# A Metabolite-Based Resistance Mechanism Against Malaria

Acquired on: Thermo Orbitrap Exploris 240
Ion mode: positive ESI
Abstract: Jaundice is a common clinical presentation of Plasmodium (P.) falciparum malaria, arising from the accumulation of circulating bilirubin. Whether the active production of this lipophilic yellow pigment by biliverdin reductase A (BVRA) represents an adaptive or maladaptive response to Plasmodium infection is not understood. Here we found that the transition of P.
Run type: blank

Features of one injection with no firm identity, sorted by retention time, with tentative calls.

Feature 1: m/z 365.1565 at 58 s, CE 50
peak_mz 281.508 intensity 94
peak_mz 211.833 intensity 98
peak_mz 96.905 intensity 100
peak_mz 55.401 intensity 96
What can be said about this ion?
The ion is C14H30KO8+. Another ion of the same compound would help confirm this. Much of the strong signal is not assigned to this ion.

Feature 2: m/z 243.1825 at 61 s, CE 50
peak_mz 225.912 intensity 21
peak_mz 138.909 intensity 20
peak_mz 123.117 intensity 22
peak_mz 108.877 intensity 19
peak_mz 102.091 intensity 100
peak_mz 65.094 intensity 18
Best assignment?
Likely multiply charged ion. Another ion of the same compound would help confirm this.

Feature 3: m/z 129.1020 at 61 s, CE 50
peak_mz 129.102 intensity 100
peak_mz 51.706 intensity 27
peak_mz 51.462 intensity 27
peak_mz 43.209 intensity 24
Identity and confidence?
The ion is C6H13N2O+. Another ion of the same compound would help confirm this.

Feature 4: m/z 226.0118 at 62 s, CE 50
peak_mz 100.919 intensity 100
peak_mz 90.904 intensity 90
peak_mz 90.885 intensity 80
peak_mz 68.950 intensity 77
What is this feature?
Likely inorganic or metal-containing ion.

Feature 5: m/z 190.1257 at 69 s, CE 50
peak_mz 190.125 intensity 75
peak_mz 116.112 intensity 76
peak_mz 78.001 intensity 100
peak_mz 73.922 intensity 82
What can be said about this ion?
Ion formula probably C9H20NOS+.

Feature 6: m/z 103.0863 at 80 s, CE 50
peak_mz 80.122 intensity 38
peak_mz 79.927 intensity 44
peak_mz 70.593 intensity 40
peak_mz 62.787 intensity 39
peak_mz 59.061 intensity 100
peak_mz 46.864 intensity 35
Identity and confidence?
The ion is C4H11N2O+. A better scan would help confirm this. Much of the strong signal is not assigned to this ion.

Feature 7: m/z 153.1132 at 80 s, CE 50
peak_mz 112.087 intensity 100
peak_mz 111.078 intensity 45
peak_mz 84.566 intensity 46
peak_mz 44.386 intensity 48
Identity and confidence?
The ion is C7H13N4+. A better scan would help confirm this.

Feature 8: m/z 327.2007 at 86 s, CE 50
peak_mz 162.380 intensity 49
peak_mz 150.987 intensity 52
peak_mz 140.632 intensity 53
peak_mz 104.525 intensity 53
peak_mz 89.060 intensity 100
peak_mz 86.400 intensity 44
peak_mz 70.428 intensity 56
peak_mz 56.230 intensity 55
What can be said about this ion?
The ion is C14H31O8+. Another ion of the same compound would help confirm this. Much of the strong signal is not assigned to this ion. The spectrum may be mixed.

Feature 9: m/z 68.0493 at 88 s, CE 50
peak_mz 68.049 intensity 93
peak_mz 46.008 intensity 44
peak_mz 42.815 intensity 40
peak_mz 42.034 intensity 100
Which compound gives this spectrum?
The ion is C4H6N+. Possibly formed in the source.

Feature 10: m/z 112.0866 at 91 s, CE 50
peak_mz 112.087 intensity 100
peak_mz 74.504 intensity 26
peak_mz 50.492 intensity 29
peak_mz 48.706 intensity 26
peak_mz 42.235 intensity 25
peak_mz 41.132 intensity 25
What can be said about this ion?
The ion is C5H10N3+. Possibly formed in the source. Much of the strong signal is not assigned to this ion.

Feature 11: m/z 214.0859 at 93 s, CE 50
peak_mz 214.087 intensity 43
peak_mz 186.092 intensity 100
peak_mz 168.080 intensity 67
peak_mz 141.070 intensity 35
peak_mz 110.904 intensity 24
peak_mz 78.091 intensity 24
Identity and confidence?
Mass differences fit CO to 186.092, CH2O2 to 168.080. Likely formula C13H11NO2 ([M+H]+, ion C13H12NO2+).

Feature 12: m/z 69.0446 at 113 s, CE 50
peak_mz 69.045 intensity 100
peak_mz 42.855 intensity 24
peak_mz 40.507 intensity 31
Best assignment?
The ion is C3H5N2+. Possibly formed in the source.

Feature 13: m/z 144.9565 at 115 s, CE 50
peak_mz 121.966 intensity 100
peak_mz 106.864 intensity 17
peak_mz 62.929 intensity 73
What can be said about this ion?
Likely inorganic or metal-containing ion. A better scan would help confirm this. The spectrum may be mixed.

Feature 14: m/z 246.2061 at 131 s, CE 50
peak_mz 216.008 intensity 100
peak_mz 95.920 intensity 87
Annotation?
The ion is C13H28NO3+. A better scan would help confirm this. Much of the strong signal is not assigned to this ion.

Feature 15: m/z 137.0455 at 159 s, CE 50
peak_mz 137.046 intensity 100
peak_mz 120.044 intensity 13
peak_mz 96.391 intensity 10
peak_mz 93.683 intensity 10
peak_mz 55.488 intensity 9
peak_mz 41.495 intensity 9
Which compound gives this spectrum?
The ion is C5H5N4O+. A better scan would help confirm this.

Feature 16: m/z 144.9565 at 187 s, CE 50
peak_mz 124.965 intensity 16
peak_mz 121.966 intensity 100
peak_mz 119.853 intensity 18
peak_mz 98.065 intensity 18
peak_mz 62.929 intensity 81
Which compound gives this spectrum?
Likely inorganic or metal-containing ion. The spectrum may be mixed.

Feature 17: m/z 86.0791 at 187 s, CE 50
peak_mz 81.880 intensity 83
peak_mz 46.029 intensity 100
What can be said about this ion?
Ion formula probably C4H9N2+. The selected precursor is its M+1 isotope peak. The spectrum may be mixed.

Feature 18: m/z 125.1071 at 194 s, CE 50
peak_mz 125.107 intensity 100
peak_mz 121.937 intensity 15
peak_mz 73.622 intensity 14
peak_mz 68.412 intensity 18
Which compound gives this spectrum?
Ion formula probably C7H13N2+. Another ion of the same compound would help confirm this. The spectrum may be mixed.

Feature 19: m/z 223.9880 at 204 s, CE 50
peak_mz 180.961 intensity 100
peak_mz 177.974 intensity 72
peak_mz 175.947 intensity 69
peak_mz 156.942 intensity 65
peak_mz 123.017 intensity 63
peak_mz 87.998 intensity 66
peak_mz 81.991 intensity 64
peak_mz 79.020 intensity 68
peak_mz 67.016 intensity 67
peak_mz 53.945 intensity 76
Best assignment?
Likely inorganic or metal-containing ion.

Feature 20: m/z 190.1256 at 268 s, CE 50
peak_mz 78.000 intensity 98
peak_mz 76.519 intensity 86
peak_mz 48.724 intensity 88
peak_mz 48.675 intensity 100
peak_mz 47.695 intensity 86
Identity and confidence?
The ion is C9H20NOS+. A better scan would help confirm this. Much of the strong signal is not assigned to this ion.

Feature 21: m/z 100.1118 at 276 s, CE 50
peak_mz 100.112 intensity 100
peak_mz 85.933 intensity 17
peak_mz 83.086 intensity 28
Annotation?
Mass differences fit NH3 to 83.086. The ion is C6H14N+. A better scan would help confirm this.

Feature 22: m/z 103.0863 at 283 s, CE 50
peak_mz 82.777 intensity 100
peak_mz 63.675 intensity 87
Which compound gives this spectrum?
Ion formula probably C4H11N2O+. Another ion of the same compound would help confirm this. Much of the strong signal is not assigned to this ion.

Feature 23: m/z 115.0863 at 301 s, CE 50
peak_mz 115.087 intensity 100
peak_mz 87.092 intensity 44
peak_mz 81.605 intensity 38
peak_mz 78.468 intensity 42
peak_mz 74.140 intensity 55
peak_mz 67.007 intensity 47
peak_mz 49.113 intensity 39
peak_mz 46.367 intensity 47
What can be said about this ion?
Mass differences fit CO to 87.092. The ion is C5H11N2O+. Another ion of the same compound would help confirm this. Much of the strong signal is not assigned to this ion.

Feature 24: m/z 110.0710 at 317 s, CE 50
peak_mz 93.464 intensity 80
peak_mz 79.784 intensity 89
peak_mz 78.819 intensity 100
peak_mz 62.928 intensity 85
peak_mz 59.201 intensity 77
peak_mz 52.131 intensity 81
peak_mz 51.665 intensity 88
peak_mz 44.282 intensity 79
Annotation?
The ion is C5H8N3+. A better scan would help confirm this. Much of the strong signal is not assigned to this ion.

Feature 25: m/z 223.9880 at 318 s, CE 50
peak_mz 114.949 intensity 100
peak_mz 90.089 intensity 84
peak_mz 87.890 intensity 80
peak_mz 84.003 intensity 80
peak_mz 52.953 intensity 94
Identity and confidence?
Likely inorganic or metal-containing ion.

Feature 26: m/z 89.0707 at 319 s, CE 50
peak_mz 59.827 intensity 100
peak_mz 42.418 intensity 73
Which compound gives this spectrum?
The ion is C3H9N2O+. A better scan would help confirm this. Much of the strong signal is not assigned to this ion.

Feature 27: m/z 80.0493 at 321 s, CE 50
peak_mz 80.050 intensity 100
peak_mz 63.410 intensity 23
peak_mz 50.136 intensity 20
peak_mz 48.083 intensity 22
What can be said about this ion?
Ion formula probably C5H6N+. Possibly formed in the source.

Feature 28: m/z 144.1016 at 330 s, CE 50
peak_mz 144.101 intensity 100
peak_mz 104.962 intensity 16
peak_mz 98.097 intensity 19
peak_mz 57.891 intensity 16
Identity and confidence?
Mass differences fit CH2O2 to 98.097. The ion is C7H14NO2+. The spectrum may be mixed.

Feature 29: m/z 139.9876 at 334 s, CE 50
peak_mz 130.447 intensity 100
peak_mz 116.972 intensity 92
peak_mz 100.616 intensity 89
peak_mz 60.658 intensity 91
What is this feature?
Likely inorganic or metal-containing ion. A better scan would help confirm this. The spectrum may be mixed.

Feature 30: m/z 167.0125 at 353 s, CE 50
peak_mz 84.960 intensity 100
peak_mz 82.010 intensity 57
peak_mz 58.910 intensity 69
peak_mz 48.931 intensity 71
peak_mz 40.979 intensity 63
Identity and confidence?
Likely inorganic or metal-containing ion. The spectrum may be mixed.
